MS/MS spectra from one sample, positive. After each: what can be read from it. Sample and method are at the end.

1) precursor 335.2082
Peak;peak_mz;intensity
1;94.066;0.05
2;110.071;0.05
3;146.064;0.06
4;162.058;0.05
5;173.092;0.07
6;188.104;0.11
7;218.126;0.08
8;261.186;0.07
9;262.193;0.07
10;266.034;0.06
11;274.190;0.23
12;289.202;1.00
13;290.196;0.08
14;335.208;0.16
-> Neutral losses: CH2O2 to 289.202. Ranked ion formulas (unconfirmed): C17H27N4O3+ 0.29. tR 156 s.

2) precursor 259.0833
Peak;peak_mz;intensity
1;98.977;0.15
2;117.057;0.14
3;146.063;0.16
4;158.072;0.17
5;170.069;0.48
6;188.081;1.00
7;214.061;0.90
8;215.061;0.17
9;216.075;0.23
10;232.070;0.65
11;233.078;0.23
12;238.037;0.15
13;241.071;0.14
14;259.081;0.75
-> Ion formula probably C12H11N4O3+. Estimated probability 0.54. tR 157 s.
Peaks: 259.081 precursor; 241.071 C12H9N4O2+ loss of H2O; 233.078 C11H11N3O3+•; 232.070 C11H10N3O3+ loss of HCN; 214.061 C11H8N3O2+ loss of CH3NO; 188.081 C10H10N3O+ loss of C2HNO2; 158.072 C9H8N3+ loss of C3H3NO3; 117.057 C8H7N+•
Possible structures for C12H10N4O3 [M+H]+ (probability): Cc1cc2[nH]c3nc(=O)[nH]c(=O)c-3nc2c(O)c1C (in silico), p=0.11; not listed, p=0.89

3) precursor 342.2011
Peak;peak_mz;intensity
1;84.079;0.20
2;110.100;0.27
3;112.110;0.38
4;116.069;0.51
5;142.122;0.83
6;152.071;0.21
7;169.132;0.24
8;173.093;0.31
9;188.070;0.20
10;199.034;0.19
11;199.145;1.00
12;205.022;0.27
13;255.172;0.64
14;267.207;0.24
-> Ion formula probably C16H28N3O5+. Another ion of the same compound would help confirm this. tR 172 s.

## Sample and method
Species: Mus musculus
Mass spectrometer: maXis
Time: day of treatment: d3
Treatment: 6SL in drinking water
Method: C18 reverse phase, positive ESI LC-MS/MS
Material: feces
Treatment stage: Treatment
